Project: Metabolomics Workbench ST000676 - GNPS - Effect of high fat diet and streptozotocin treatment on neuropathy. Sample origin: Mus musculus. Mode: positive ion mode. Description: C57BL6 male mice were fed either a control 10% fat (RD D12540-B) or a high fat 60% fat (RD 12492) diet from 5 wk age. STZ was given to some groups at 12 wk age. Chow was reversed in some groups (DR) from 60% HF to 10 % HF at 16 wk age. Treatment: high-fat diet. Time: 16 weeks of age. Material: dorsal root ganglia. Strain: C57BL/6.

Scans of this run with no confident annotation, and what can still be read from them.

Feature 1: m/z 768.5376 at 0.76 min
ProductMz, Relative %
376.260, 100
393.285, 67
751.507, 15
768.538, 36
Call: Best ion formula, uncertain: C42H70N7O6+. Another ion of the same compound would help confirm this. Estimated probability 0.60.
Peak assignments: 768.538 C42H70N7O6+ (precursor); 393.285 C21H37N4O3+; 376.260 C21H34N3O3+

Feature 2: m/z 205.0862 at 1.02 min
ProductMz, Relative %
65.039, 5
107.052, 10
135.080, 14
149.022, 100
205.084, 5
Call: Composition C12H13O3+; not identified further. A better scan would help confirm this. Much of the strong signal is not assigned to this ion.

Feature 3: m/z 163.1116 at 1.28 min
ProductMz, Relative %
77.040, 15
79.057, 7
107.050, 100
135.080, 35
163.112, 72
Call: Composition C11H15O+; not identified further. A better scan would help confirm this.

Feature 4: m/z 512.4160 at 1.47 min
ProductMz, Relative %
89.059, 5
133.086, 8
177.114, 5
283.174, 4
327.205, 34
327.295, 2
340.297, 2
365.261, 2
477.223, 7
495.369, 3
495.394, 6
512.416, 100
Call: Best ion formula, uncertain: C26H58NO8+. A better scan would help confirm this.

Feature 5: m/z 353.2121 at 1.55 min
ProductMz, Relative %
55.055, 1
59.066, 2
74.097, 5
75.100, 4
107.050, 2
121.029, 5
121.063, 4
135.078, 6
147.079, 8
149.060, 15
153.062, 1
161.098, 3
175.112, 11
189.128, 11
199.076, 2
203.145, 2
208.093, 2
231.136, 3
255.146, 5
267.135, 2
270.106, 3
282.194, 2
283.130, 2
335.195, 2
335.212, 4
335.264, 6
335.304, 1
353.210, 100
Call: Best ion formula, uncertain: C23H29O3+. A better scan would help confirm this.

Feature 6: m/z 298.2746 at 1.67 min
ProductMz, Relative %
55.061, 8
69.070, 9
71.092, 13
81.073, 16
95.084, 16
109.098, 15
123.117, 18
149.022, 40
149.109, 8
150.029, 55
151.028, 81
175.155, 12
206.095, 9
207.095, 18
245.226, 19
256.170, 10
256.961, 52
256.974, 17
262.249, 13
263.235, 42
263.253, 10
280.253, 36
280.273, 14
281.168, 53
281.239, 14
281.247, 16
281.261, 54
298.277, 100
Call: Best ion formula, uncertain: C18H36NO2+.

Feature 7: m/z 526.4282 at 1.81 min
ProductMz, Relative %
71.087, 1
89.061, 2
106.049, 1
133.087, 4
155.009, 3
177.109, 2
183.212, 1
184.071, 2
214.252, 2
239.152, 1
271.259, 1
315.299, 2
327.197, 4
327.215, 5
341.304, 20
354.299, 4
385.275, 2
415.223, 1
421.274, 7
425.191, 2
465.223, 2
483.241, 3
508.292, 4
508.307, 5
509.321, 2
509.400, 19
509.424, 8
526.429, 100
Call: Best ion formula, uncertain: C27H60NO8+. A better scan would help confirm this.

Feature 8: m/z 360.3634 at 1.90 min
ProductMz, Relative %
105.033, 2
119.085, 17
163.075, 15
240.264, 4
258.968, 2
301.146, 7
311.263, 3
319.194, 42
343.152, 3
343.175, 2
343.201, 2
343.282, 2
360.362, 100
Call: Best ion formula, uncertain: C25H46N+.

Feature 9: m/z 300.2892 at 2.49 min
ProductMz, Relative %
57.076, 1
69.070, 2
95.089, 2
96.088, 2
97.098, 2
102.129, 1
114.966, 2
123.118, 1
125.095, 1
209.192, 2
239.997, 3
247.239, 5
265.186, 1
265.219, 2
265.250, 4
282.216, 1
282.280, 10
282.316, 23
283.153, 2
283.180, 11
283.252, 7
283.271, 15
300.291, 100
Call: Likely formula C18H37NO2 ([M+H]+, ion C18H38NO2+).

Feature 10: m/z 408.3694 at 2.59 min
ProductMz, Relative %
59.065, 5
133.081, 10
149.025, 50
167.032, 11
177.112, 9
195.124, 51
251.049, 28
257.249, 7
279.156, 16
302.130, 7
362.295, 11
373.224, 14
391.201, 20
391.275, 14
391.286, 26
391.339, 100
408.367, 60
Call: Best ion formula, uncertain: C22H50NO5+. A better scan would help confirm this.

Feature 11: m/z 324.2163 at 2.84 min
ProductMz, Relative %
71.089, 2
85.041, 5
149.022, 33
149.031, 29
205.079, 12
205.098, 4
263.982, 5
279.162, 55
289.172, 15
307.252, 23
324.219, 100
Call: Composition C18H30NO4+; not identified further. A better scan would help confirm this.

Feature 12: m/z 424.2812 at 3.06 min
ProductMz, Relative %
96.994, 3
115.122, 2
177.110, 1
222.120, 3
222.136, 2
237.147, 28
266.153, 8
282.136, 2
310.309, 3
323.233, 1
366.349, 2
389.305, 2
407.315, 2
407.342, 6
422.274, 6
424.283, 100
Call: Best ion formula, uncertain: C27H38NO3+. A better scan would help confirm this.

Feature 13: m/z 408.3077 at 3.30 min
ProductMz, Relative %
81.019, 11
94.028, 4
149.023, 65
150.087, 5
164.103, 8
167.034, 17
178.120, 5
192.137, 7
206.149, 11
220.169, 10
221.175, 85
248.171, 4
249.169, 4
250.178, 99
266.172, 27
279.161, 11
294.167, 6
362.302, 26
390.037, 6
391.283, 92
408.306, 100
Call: Neutral losses: NH3 to 391.283, CH2O2 to 362.302. Candidate ion formulas, none certain: C22H43NNaO4+ (82% of fragment height).

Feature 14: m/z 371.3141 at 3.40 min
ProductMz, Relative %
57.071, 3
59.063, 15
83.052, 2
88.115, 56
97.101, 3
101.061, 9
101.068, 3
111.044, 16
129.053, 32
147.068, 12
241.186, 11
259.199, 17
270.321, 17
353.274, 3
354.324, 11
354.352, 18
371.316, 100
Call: Composition C22H43O4+; not identified further. A better scan would help confirm this.

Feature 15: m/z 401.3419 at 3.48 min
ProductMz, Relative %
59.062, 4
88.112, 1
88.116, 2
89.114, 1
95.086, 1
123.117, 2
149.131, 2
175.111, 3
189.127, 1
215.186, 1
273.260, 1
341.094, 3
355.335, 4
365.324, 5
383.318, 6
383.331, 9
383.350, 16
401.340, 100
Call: Best ion formula, uncertain: C27H45O2+. A better scan would help confirm this.

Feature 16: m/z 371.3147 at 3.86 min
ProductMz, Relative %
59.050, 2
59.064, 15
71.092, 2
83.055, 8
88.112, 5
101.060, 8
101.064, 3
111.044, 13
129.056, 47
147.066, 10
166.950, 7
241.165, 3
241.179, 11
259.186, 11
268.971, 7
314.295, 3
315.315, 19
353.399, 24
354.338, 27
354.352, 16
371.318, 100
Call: Likely formula C22H42O4 ([M+H]+, ion C22H43O4+).

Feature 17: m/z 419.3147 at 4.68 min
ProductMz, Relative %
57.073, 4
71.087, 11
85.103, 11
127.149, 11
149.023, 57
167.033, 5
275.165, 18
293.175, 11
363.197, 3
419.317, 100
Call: Likely Diisononyl phthalate, CC(C)CCCCCCOC(=O)c1ccccc1C(=O)OCCCCCCC(C)C or a close isomer (C26H42O4, [M+H]+). Likely class: Benzene and substituted derivatives. Estimated probability 0.76.
Peak assignments: 419.317 C26H43O4+ (precursor); 293.175 C17H25O4+ (C9H18 lost); 275.165 C17H23O3+ (C9H20O lost); 149.023 C8H5O3+; 127.149 C9H19+
Ranked candidates for C26H42O4 [M+H]+: 0.76 Diisononyl phthalate, CC(C)CCCCCCOC(=O)c1ccccc1C(=O)OCCCCCCC(C)C; 0.08 Bis(3,5,5-trimethylhexyl) phthalate, CC(CCOC(=O)c1ccccc1C(=O)OCCC(C)CC(C)(C)C)CC(C)(C)C; 0.16 other

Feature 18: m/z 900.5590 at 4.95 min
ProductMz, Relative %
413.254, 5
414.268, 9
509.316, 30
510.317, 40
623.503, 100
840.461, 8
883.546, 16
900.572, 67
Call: Best ion formula, uncertain: C47H83NO13P+. Estimated probability 0.73.
Peak assignments: 510.317 C24H49NO8P+; 413.254 C22H37O7+

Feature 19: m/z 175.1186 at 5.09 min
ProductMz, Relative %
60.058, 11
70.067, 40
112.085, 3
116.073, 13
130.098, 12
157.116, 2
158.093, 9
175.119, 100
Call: Composition C6H15N4O2+; not identified further. A better scan would help confirm this.
